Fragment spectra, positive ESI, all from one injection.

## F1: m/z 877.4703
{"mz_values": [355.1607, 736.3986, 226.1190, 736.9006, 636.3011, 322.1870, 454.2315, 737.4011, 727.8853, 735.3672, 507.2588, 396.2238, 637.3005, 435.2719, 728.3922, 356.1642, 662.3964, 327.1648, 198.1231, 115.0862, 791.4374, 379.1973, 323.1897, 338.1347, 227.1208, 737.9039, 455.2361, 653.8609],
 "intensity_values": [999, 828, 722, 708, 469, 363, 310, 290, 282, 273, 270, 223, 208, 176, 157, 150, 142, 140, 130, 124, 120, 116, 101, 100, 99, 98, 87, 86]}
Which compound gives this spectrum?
Low-mass fragments fit 115.0862 C5H11N2O+. No confident formula. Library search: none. RT = 5.0 min

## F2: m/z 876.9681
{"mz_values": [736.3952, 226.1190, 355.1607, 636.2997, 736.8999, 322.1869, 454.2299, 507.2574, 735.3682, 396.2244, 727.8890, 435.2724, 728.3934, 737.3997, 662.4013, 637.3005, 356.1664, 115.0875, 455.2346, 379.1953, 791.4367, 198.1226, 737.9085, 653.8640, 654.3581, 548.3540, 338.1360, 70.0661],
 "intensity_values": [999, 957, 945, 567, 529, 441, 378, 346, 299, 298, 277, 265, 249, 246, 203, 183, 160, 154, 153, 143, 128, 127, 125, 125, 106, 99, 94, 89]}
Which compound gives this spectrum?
Low-mass fragments fit 115.0875 C5H11N2O+, 70.0661 C4H8N+. No confident formula. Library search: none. RT = 5.0 min

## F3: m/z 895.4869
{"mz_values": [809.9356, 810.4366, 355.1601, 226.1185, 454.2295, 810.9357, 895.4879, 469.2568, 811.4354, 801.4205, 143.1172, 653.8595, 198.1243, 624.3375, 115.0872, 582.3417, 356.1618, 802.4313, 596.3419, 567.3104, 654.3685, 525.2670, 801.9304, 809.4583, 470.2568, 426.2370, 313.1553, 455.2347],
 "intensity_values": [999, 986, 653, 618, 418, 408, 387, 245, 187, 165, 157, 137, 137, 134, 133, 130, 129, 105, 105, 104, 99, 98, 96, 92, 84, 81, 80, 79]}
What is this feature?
Low-mass fragments fit 115.0872 C5H11N2O+. No confident formula. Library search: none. RT = 5.1 min

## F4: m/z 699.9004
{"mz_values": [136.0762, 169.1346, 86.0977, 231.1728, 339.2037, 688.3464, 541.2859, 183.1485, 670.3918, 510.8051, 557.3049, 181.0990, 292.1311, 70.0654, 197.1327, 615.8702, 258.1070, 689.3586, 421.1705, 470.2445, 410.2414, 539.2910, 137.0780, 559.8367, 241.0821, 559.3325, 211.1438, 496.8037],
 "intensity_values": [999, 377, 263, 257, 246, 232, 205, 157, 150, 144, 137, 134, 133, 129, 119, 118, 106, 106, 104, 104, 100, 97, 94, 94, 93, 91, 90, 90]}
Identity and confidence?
Low-mass fragments fit 169.1346 C9H17N2O+, 136.0762 C8H10NO+, 70.0654 C4H8N+. No confident formula. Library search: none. RT = 5.5 min

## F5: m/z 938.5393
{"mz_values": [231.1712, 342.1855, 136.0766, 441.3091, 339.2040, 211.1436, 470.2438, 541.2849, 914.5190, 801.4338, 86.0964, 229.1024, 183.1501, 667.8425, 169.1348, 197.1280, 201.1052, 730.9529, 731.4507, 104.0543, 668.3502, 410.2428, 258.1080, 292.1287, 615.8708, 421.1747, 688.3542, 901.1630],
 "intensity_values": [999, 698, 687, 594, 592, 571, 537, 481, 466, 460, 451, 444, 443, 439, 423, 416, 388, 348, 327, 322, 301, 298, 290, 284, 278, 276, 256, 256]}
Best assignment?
Low-mass fragments fit 136.0766 C8H10NO+, 86.0964 C5H12N+. No confident formula. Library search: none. RT = 5.5 min

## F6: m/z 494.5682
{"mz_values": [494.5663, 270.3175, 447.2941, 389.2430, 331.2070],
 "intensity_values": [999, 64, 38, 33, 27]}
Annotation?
Best ion formula, uncertain: C34H72N+. RT = 8.0 min

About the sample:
Source given for the study: food metagenome
MS platform: maXis
Study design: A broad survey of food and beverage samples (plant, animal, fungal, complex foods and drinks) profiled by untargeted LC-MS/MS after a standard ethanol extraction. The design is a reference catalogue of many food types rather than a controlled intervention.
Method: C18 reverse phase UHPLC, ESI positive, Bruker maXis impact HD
Setting: solid material, frozen
Material: Pizza_cheese_from_restaurant_or_fast_food_NS_as_to_type_of_crust
Food category: food_source_complex
Extract: ethanol-water (19:1)
Study: GFOP - Food - Beverage - Data set 1
